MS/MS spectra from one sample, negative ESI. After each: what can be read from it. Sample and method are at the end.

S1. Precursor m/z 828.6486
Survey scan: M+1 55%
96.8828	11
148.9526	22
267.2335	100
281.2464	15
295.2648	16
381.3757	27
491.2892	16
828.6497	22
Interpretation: C47H91NO8P-; most likely C47H92NO8P as [M-H]-. No structure assigned. Likely class: Glycerophospholipids. Estimated probability 0.86. RT = 1153 s Energy setting: 30.

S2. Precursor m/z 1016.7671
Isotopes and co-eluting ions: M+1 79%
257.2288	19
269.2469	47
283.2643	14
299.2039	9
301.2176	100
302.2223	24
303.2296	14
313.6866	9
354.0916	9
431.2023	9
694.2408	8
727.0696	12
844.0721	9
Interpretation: Best ion formula, uncertain: C60H107NO9P-. This scan alone may not settle the call. RT = 1154 s Energy setting: 30.

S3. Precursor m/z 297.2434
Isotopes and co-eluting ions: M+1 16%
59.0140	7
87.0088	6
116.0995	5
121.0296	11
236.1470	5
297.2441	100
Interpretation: The ion is C18H33O3-. RT = 1154 s Energy setting: 30.

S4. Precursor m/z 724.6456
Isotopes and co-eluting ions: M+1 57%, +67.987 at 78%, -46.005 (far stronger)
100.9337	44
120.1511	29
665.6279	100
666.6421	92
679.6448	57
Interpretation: The ion is C44H86NO6-. This scan alone may not settle the call. RT = 1153 s Energy setting: 30.

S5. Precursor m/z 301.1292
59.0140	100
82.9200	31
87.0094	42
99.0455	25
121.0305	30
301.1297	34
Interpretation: Best ion formula, uncertain: C14H21O7-. Estimated probability 0.87. The spectrum may be mixed. RT = 1153 s Energy setting: 30.

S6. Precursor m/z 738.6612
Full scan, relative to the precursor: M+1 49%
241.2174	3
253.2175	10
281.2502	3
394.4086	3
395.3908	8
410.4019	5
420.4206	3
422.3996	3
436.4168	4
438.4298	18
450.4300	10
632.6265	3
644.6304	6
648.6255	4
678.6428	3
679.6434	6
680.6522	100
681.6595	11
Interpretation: Best ion formula, uncertain: C45H88NO6-. RT = 1154 s Energy setting: 30.

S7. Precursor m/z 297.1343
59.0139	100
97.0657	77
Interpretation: Best ion formula, uncertain: C15H21O6-. Estimated probability 0.66. The spectrum may be mixed. RT = 1153 s Energy setting: 30.

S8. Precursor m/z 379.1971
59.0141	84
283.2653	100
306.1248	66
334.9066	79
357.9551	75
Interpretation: Best ion formula, uncertain: C17H31O9-. This scan alone may not settle the call. Some main peaks are unassigned, so the spectrum may be mixed. The spectrum may be mixed. RT = 1154 s Energy setting: 30.

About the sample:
Organism or sample type: Caenorhabditis elegans
Instrument: Thermo Orbitrap ID-X Tribrid
Medium: NGM plates with OP50, 51 mM NaCl
Material: whole worms (day 1 adults)
Time: day 1 adult
Method: negative mode lipidomics, C18
Genotype: wild type
This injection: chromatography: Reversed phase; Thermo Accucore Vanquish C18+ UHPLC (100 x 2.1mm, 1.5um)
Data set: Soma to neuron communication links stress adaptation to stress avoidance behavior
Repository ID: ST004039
